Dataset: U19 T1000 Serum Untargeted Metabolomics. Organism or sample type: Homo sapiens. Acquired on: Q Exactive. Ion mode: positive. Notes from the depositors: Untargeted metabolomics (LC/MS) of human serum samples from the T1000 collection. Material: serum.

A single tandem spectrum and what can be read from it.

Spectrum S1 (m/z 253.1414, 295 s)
69.0703 20 C5H9+
82.9452 15
83.0857 11 C6H11+
91.8922 14
97.1013 11 C7H13+
109.1012 10 C8H13+
123.1172 10 C9H15+
211.0946 13 C9H16NaO4+ (loss of C3H6)
212.2373 20
253.1414 100 precursor
Interpretation: C12H22NaO4+; most likely C12H22O4 as [M+Na]+. No structure assigned. A better scan would help confirm this. Estimated probability 0.71.
